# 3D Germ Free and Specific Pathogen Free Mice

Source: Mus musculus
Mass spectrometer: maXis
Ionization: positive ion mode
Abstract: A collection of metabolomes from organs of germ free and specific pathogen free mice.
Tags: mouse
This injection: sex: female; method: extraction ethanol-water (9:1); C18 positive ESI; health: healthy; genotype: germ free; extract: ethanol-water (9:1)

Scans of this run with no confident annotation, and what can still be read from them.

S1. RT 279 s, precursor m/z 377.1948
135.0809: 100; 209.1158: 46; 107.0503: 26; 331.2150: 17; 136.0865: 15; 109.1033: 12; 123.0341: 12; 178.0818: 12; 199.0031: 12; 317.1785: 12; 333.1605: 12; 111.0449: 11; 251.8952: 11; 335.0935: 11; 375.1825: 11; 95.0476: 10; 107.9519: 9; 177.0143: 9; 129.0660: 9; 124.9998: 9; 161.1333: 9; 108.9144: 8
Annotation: Likely Bisphenol A bis(2,3-dihydroxypropyl) ether, CC(C)(c1ccc(OCC(O)CO)cc1)c1ccc(OCC(O)CO)cc1 (C21H28O6, [M+H]+).

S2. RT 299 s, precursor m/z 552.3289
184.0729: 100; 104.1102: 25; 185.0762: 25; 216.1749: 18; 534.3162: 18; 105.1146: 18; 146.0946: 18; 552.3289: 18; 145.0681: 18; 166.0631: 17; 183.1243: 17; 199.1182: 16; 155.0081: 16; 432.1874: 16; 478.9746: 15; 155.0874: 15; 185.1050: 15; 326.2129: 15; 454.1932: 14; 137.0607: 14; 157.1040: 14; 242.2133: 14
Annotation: Tentative composition C26H51NO9P+.

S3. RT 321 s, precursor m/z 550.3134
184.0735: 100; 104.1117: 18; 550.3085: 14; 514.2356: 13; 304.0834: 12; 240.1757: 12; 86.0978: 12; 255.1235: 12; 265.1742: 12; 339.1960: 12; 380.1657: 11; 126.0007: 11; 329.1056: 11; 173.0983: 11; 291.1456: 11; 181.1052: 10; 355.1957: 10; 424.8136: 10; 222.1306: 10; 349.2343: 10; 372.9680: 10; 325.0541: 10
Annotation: Tentative composition C26H49NO9P+. This scan alone may not settle the call.

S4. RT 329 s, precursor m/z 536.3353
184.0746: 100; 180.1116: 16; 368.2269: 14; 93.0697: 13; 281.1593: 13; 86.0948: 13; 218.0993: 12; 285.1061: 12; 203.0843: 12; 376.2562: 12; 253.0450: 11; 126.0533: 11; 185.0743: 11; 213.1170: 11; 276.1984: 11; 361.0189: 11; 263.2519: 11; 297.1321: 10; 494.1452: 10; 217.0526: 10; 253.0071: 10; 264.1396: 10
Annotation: Tentative composition C26H51NO8P+. This scan alone may not settle the call.

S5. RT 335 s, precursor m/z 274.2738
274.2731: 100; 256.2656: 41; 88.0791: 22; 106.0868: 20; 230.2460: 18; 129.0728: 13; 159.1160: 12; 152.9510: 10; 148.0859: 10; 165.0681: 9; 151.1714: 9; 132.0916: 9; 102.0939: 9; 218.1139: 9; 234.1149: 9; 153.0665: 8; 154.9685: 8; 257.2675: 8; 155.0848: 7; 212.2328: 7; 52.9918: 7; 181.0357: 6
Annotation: The ion is C16H36NO2+.

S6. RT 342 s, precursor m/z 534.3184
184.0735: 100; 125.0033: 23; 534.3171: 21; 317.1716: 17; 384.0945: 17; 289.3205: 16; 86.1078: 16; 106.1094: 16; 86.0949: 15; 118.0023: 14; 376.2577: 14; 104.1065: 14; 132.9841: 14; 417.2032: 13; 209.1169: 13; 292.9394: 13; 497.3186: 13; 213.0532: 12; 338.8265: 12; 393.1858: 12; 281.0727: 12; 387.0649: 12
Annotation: The ion is C26H49NO8P+.

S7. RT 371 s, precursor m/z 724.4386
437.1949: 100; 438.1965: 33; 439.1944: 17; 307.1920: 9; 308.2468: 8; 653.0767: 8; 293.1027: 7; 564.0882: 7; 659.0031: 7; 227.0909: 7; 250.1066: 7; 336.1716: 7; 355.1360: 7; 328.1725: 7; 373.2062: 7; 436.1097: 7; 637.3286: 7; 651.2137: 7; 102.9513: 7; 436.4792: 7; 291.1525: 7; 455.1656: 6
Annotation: Candidate ion formulas, none certain: C35H67NO12P+ (68% of fragment height).

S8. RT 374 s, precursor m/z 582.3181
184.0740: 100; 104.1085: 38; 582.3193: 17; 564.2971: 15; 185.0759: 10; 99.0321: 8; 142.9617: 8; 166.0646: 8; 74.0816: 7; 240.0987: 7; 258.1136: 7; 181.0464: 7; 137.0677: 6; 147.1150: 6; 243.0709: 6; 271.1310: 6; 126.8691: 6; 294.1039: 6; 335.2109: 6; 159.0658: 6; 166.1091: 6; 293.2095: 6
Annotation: A weak lead: PC 22:5;O, C30H50NO9P, [M+H-H2O]+. Estimated probability 0.57.
Annotated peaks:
- m/z 582.3193 precursor
- m/z 293.2095 C18H29O3+
- m/z 271.1310 C10H24O6P+
- m/z 258.1136 C15H16NO3+
- m/z 240.0987 C8H19NO5P+
- m/z 166.0646 C12H8N+
- m/z 159.0658 C7H11O4+

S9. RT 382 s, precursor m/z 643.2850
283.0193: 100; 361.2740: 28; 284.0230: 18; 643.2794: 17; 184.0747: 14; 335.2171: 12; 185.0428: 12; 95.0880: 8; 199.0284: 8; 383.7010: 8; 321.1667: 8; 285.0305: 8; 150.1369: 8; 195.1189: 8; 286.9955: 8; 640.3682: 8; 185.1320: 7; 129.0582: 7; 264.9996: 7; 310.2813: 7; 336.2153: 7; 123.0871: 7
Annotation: A weak lead: LPI 20:4, C29H49O12P, [M+Na]+. Estimated probability 0.57.
Annotated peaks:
- m/z 643.2794 precursor
- m/z 361.2740 C23H37O3+
- m/z 321.1667 C16H26NaO5+
- m/z 283.0193 C6H13NaO9P+
- m/z 185.1320 C14H17+
- m/z 185.0428 C6H10NaO5+

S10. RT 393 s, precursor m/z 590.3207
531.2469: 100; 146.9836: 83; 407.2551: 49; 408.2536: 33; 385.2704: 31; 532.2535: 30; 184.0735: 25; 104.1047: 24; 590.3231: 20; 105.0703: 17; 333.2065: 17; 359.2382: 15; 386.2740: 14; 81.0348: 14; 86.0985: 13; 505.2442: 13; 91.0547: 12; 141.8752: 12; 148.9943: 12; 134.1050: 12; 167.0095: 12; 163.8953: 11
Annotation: A weak lead: LPC 22:6, C30H50NO7P, [M+Na]+. Estimated probability 0.61.
Annotated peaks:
- m/z 590.3231 precursor
- m/z 532.2535 C27H42NaO7P+•
- m/z 531.2469 C27H41NaO7P+ (loss of C3H9N)
- m/z 333.2065 C20H29O4+
- m/z 146.9836 C4H4O4P+
- m/z 105.0703 C8H9+
- m/z 91.0547 C7H7+

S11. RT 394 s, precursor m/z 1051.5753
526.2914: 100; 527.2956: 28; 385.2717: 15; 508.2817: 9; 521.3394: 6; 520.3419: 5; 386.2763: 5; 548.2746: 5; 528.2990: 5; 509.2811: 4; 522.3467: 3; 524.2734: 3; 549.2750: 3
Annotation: Tentative composition C54H89N2O14P2+. Another ion of the same compound would help confirm this. Much of the strong signal is not assigned to this ion.

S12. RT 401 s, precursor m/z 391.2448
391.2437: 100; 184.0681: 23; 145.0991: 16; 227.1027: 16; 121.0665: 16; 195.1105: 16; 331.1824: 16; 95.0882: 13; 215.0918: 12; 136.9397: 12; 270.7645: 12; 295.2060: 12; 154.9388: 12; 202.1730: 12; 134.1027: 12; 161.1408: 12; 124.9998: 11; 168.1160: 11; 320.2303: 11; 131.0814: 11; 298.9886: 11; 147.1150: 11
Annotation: Tentative composition C21H36NaO5+. This scan alone may not settle the call. Much of the strong signal is not assigned to this ion.

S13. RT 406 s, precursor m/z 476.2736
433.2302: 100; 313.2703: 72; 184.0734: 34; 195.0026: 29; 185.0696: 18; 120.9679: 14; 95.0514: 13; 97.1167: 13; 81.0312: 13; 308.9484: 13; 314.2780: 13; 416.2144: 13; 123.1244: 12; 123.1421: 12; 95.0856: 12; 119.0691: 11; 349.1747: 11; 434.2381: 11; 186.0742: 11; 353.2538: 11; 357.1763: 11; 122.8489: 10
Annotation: A weak lead: LPE 16:0, C21H44NO7P, [M+Na]+. Estimated probability 0.56.
Annotated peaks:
- m/z 433.2302 C19H39NaO7P+ (loss of C2H5N)
- m/z 349.1747 C14H31NaO6P+
- m/z 195.0026 C3H9NaO6P+
- m/z 186.0742 C6H13NNaO4+
- m/z 120.9679 C2H2O4P+
- m/z 95.0856 C7H11+
- m/z 81.0312 C3H6NaO+

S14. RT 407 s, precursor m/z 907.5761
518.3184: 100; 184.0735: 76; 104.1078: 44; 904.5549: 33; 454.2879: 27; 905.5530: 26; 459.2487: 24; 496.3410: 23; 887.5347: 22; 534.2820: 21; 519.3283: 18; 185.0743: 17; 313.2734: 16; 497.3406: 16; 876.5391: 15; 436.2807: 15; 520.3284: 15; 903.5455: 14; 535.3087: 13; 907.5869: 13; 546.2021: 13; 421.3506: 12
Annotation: Tentative composition C42H89N2O14P2+. This scan alone may not settle the call. Estimated probability 0.82.
Annotated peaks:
- m/z 907.5869 precursor
- m/z 876.5391 C41H84NO14P2+ (loss of CH5N)
- m/z 436.2807 C21H43NO6P+
- m/z 421.3506 C23H49O6+
- m/z 313.2734 C19H37O3+
- m/z 104.1078 C5H14NO+

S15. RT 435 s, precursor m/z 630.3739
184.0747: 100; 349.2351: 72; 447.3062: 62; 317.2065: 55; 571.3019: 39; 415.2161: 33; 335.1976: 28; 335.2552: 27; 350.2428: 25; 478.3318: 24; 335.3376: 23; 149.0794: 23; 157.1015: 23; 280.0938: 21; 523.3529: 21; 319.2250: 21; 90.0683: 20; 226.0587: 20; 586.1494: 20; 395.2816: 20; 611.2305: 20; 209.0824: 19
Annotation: Tentative composition C30H58NNaO9P+. Another ion of the same compound would help confirm this. Estimated probability 0.67.
Annotated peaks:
- m/z 571.3019 C27H49NaO9P+ (loss of C3H9N)
- m/z 523.3529 C28H53NaO5P+
- m/z 447.3062 C25H44NaO5+
- m/z 395.2816 C23H39O5+
- m/z 349.2351 C19H34NaO4+
- m/z 335.2552 C19H36NaO3+
- m/z 157.1015 C12H13+

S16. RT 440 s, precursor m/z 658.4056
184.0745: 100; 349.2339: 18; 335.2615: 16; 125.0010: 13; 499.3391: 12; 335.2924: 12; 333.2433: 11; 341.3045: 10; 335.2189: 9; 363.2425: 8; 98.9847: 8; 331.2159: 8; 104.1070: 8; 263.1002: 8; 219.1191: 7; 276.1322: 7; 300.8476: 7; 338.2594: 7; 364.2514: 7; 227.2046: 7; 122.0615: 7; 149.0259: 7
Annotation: Low-mass fragments fit 104.1070 C5H14NO+.

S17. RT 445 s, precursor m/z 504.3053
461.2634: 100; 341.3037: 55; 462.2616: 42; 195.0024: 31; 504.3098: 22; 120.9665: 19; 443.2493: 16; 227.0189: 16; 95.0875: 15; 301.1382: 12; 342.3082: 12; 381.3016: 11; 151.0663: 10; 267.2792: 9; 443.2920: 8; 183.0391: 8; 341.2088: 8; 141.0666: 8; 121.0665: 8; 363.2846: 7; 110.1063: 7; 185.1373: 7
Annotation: Likely the lipid LPE 18:0 (C23H48NO7P, [M+Na]+). Estimated probability 0.74.
Annotated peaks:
- m/z 504.3098 precursor
- m/z 462.2616 C20H42NNaO7P+ (loss of C3H6)
- m/z 461.2634 C21H43NaO7P+ (loss of C2H5N)
- m/z 443.2920 C22H45NaO5P+ (loss of CH3NO2)
- m/z 341.3037 C21H41O3+
- m/z 195.0024 C3H9NaO6P+

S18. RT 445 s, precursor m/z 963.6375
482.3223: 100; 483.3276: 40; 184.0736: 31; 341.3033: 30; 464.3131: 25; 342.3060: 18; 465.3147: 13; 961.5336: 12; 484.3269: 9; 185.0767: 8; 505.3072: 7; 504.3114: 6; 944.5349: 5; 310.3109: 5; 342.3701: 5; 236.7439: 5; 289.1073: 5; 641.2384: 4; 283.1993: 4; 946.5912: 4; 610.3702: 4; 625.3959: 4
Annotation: Tentative composition C46H97N2O14P2+. This scan alone may not settle the call. Estimated probability 0.73.
Annotated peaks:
- m/z 610.3702 C29H57NO10P+
- m/z 341.3033 C21H41O3+
- m/z 310.3109 C20H40NO+

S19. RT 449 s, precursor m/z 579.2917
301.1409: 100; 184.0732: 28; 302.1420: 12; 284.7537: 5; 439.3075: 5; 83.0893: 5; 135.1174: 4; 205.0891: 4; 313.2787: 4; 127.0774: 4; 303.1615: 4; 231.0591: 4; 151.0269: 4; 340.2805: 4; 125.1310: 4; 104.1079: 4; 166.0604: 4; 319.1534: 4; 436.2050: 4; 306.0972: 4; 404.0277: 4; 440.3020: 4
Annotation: Tentative composition C32H44NaO8+. Estimated probability 0.80.
Annotated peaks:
- m/z 301.1409 C16H22NaO4+
- m/z 135.1174 C10H15+

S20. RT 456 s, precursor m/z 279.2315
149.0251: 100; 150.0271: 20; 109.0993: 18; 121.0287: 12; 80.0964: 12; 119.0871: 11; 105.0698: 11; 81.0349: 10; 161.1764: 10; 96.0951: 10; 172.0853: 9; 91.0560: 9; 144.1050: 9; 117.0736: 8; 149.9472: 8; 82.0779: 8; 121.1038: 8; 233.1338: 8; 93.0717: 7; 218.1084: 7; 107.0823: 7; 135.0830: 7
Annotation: Tentative composition C18H31O2+. Much of the strong signal is not assigned to this ion.

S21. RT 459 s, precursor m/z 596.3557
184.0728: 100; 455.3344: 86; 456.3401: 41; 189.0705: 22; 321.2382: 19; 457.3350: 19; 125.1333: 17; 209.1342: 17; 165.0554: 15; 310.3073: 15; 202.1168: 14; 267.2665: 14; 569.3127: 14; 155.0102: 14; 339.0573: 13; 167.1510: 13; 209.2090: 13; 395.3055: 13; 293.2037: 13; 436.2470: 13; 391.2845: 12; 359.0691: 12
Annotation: The ion is C28H55NO10P+. This scan alone may not settle the call. Estimated probability 0.93.
Annotated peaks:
- m/z 455.3344 C26H47O6+
- m/z 436.2470 C20H39NO7P+
- m/z 189.0705 C15H9+
- m/z 165.0554 C9H9O3+
- m/z 155.0102 C3H8O5P+
- m/z 125.1333 C9H17+

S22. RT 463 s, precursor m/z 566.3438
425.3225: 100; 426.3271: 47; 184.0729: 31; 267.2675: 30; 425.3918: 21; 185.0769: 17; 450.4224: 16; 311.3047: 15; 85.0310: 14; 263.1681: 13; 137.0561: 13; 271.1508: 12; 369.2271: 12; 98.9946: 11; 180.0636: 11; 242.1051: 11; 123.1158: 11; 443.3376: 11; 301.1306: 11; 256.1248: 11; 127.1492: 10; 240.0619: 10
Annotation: Unassigned.
